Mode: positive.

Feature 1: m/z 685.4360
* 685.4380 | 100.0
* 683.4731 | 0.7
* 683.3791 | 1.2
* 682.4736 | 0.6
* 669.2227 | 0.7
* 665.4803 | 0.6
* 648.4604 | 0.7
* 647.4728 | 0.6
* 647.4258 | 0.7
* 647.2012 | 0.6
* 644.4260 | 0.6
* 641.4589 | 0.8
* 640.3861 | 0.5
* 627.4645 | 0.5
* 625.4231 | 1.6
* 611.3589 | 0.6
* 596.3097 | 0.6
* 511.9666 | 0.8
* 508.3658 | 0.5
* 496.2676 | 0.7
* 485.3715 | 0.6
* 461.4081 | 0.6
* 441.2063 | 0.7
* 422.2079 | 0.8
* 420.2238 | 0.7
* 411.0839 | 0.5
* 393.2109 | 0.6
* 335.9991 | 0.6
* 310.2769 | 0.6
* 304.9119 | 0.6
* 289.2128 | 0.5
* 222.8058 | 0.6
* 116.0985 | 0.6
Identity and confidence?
Composition C42H63NaO4P+; not identified further. This ion alone may not settle the call. Elutes at 376 s.

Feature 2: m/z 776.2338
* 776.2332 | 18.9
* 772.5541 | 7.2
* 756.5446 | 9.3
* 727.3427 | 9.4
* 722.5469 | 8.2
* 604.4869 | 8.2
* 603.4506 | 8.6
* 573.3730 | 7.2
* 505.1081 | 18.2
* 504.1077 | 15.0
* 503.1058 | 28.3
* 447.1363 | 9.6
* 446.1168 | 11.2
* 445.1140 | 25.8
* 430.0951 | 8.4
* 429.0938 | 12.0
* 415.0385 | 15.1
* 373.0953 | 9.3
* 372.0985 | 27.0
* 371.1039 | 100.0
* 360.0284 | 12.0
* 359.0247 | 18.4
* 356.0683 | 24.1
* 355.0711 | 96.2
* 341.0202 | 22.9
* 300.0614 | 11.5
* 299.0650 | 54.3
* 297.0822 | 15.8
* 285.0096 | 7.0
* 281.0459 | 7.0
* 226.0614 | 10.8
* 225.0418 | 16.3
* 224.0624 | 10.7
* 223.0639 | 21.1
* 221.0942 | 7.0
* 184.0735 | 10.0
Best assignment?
Likely siloxane background ion. This scan alone may not settle the call. Elutes at 383 s.

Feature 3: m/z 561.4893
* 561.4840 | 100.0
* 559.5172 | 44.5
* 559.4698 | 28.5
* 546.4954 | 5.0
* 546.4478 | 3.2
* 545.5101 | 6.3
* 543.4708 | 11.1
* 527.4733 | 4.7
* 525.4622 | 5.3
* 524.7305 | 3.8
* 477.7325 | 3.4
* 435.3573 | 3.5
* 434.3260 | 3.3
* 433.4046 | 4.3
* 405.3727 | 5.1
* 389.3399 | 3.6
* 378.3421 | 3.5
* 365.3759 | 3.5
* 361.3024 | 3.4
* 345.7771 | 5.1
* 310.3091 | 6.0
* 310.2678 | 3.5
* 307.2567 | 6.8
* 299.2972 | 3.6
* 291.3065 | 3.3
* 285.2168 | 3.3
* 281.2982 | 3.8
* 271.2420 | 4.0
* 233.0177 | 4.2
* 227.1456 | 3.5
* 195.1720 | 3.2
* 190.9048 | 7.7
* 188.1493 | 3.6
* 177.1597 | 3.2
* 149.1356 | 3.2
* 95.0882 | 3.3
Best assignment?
Best ion formula, uncertain: C36H65O4+. This scan alone may not settle the call. Elutes at 386 s.

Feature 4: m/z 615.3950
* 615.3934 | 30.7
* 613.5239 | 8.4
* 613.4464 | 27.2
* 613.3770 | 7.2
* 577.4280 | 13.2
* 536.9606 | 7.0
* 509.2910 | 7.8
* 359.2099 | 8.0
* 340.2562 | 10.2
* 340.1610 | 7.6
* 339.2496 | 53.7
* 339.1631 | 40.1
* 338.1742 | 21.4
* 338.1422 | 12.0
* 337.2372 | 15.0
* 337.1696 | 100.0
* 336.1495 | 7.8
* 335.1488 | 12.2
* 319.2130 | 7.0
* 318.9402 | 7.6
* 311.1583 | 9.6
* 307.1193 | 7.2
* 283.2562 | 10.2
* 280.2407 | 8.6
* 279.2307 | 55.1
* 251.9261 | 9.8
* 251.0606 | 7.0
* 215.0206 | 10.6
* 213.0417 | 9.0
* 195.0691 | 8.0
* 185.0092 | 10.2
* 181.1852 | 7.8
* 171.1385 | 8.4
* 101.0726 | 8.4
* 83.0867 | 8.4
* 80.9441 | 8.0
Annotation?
Low-mass fragments fit 101.0726 C4H9N2O+, 83.0867 C6H11+. Elutes at 373 s.

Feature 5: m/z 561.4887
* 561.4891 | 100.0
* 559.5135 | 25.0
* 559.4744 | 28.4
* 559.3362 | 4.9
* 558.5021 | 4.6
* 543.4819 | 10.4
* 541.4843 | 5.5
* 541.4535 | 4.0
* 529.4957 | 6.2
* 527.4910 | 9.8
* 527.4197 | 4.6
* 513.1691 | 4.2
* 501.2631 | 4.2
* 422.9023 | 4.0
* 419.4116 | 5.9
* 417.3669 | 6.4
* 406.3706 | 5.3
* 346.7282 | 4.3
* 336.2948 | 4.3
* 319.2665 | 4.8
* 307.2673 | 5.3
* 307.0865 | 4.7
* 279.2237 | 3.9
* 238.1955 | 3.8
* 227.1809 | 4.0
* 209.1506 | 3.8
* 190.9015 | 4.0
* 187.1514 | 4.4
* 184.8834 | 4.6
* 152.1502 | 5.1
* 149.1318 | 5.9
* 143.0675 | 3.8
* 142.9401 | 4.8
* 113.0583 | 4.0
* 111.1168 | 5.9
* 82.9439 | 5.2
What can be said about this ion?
Best ion formula, uncertain: C36H65O4+. This scan alone may not settle the call. Elutes at 385 s.

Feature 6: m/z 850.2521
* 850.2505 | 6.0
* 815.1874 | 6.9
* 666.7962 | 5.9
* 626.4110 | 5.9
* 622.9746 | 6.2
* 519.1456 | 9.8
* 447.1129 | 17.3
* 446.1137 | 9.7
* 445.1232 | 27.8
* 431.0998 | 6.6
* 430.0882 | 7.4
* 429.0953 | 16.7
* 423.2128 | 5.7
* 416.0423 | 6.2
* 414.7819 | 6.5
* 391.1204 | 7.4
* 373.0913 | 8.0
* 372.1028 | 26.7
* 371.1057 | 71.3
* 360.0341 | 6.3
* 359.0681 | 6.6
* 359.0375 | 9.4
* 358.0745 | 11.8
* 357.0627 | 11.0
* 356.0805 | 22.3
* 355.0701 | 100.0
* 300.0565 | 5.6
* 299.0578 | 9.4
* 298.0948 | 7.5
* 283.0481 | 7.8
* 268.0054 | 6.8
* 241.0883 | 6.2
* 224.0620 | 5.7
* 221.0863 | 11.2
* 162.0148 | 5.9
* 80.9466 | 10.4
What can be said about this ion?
Likely siloxane background ion. This scan alone may not settle the call. Elutes at 407 s.

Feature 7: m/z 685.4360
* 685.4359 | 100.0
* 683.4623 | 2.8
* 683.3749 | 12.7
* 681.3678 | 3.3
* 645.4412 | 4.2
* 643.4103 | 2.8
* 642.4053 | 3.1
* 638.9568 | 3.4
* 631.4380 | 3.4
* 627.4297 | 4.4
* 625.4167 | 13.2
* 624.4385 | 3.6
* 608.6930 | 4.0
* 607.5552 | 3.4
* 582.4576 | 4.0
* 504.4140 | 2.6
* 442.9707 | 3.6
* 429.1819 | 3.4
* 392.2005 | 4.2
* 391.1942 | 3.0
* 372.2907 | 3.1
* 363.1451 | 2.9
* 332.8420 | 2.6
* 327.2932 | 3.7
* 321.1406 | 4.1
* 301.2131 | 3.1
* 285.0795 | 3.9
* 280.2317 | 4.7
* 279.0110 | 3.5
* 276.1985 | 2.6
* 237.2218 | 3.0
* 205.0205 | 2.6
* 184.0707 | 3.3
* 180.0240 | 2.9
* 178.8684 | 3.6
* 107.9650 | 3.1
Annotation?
Composition C42H63NaO4P+; not identified further. This ion alone may not settle the call. Elutes at 373 s.

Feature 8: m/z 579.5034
* 577.4724 | 9.6
* 577.4170 | 32.9
* 577.2971 | 14.6
* 564.5079 | 10.2
* 563.5059 | 11.4
* 562.4977 | 25.1
* 561.4855 | 100.0 C36H65O4+ (H2O lost)
* 559.4691 | 42.5
* 545.4905 | 54.9
* 543.4762 | 24.5 C36H63O3+ (2 H2O lost)
* 541.4858 | 16.2 C33H65O5+ (C3H2 lost)
* 533.4899 | 11.4 C35H65O3+ (CH2O2 lost)
* 516.4766 | 21.2
* 515.4813 | 22.9 C35H63O2+ (CH2O2 + H2O lost)
* 513.3518 | 12.4
* 497.4718 | 9.2 C35H61O+ (CH6O4 lost)
* 449.3682 | 8.0
* 419.3911 | 8.4 C28H51O2+
* 419.3511 | 16.4 C27H47O3+
* 413.3392 | 10.0
* 405.3737 | 13.0 C27H49O2+
* 387.3357 | 8.6
* 383.3281 | 8.4
* 355.1389 | 11.2
* 338.8835 | 8.0
* 307.2671 | 12.2
* 297.2924 | 9.2
* 293.2521 | 12.6
* 263.2364 | 16.0 C18H31O+
* 249.2202 | 8.8 C17H29O+
* 245.2250 | 16.8 C18H29+
* 231.2113 | 13.2 C17H27+
* 181.1302 | 12.4
* 155.1061 | 8.0 C9H15O2+
* 141.1287 | 10.2 C9H17O+
* 125.1312 | 10.2 C9H17+
Identity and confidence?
C36H67O5+; most likely C36H66O5 as [M+H]+. No structure assigned. This scan alone may not settle the call. Elutes at 382 s.

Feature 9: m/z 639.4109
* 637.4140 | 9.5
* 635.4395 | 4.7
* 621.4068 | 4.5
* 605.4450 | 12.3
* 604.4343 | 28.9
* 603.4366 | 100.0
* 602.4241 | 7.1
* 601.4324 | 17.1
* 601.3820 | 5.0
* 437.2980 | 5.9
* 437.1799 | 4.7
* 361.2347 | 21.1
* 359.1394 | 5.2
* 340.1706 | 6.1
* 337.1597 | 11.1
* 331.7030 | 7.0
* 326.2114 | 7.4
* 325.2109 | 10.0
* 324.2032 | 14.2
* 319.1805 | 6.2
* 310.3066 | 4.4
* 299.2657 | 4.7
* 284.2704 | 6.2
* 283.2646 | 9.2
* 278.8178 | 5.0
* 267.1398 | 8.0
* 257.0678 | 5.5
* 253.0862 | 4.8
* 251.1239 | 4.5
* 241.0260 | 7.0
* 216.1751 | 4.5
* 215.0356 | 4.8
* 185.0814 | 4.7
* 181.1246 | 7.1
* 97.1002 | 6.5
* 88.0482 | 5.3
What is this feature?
Mass differences fit HCl to 603.4366. Low-mass fragments fit 97.1002 C7H13+. Elutes at 372 s.

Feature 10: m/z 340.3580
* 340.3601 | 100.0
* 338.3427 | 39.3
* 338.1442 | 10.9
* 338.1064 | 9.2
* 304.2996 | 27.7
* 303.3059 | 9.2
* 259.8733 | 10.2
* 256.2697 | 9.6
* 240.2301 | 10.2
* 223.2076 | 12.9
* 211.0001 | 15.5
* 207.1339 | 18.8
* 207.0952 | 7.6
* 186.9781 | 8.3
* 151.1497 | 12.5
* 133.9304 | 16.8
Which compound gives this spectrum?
Best ion formula, uncertain: C22H46NO+. This scan alone may not settle the call. Elutes at 381 s.

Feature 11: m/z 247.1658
* 247.1696 | 11.8
* 240.8737 | 2.9
* 232.8856 | 2.4
* 229.1131 | 2.4
* 225.9917 | 4.7
* 208.1431 | 5.0
* 207.1269 | 3.2
* 206.1362 | 5.5
* 204.8577 | 4.7
* 162.9119 | 7.6
* 149.0842 | 4.7
* 148.0865 | 9.5 C8H10N3+ (C4H9N3 lost)
* 136.0505 | 4.4
* 129.9387 | 2.6
* 124.0857 | 100.0 C6H10N3+
* 80.9471 | 4.4
Which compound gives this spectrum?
Best ion formula, uncertain: C12H19N6+. This scan alone may not settle the call. Elutes at 414 s.

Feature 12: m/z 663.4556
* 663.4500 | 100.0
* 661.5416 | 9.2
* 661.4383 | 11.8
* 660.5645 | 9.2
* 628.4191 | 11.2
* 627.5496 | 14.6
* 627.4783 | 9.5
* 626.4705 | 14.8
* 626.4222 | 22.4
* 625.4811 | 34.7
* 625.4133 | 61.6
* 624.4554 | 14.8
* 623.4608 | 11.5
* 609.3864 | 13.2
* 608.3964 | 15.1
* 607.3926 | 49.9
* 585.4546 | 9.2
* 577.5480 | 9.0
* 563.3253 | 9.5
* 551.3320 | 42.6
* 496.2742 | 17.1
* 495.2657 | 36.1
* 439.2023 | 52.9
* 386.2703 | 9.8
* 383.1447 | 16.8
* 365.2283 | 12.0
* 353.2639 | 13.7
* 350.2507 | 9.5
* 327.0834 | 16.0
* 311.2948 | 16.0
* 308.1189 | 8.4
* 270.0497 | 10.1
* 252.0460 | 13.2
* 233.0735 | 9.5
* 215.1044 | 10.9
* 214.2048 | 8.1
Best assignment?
Best ion formula, uncertain: C42H64O4P+. Elutes at 375 s.

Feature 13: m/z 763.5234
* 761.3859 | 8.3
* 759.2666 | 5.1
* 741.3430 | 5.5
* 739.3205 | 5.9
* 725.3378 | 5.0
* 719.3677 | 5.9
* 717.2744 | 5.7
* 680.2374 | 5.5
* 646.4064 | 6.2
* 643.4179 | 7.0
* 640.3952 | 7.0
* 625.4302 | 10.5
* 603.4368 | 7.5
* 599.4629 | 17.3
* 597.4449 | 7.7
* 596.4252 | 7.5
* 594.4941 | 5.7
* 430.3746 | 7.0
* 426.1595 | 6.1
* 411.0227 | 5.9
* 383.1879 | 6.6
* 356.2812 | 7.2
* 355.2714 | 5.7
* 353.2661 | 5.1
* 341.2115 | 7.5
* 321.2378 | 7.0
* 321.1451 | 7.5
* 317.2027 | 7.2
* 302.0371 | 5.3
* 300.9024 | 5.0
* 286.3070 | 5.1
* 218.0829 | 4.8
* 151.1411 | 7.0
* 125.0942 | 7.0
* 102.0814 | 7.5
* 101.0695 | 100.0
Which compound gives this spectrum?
Best ion formula, uncertain: C42H77NaO8P+. This ion alone may not settle the call. Some main peaks are unassigned, so the spectrum may be mixed. Elutes at 377 s.

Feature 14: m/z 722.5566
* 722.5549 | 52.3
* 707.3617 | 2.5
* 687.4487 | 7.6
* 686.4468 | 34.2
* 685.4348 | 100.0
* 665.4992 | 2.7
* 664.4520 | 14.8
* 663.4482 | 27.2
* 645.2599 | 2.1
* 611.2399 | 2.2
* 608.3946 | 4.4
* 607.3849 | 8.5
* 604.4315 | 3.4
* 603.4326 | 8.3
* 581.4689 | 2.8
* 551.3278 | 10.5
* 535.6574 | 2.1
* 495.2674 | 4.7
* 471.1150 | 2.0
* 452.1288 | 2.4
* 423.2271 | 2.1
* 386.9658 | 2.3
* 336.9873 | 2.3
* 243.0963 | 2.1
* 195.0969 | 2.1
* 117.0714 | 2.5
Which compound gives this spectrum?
Composition C40H77NNaO8+; not identified further. This ion alone may not settle the call. Some main peaks are unassigned, so the spectrum may be mixed. Elutes at 381 s.

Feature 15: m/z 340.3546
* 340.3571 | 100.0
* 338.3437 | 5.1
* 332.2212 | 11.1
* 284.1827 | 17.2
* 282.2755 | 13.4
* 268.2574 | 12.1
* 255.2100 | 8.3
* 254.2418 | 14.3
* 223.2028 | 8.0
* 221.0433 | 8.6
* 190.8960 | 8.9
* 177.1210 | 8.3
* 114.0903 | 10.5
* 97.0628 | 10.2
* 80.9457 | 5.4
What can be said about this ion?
Best ion formula, uncertain: C22H46NO+. This scan alone may not settle the call. Elutes at 379 s.

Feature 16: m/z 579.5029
* 577.4780 | 19.7
* 576.4764 | 13.2
* 575.4948 | 10.8
* 563.5372 | 11.3
* 563.4941 | 27.1
* 562.4944 | 45.0
* 561.4892 | 100.0 C36H65O4+ (H2O lost)
* 559.4739 | 26.6
* 545.4976 | 35.8
* 544.4760 | 13.4
* 543.4724 | 36.6 C36H63O3+ (2 H2O lost)
* 541.4622 | 19.7
* 529.4951 | 11.6
* 515.4752 | 11.6
* 439.0466 | 10.8
* 433.3652 | 24.0 C28H49O3+
* 354.2713 | 11.1
* 345.7573 | 13.4
* 322.2808 | 10.8
* 307.2837 | 11.3
* 281.2474 | 15.3 C18H33O2+
* 280.2396 | 12.1
* 279.2393 | 20.3
* 277.2252 | 12.9
* 267.2288 | 22.1 C17H31O2+
* 245.2315 | 12.6
* 209.1829 | 11.3
* 190.8633 | 13.2
* 173.1188 | 21.8 C9H17O3+
* 155.1081 | 25.8 C9H15O2+
* 151.1476 | 18.9 C11H19+
* 151.1114 | 13.2 C10H15O+
* 147.1186 | 20.8 C11H15+
* 135.1130 | 10.8
* 121.0998 | 24.2 C9H13+
* 109.1013 | 10.5 C8H13+
Annotation?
Best ion formula, uncertain: C36H67O5+. Elutes at 384 s.

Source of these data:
Species: Homo sapiens
Acquired on: maXis
Preparation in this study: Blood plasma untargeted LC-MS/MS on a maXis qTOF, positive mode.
Sample metadata: material: blood plasma; treatment: probe drugs (omeprazole, dextromethorphan, caffeine, midazolam); method: LC-MS/MS positive mode maXis; clinical group: after antibiotics; time: 360 min after dosing
Dataset: INN - Drug Metabolism Blood
Repository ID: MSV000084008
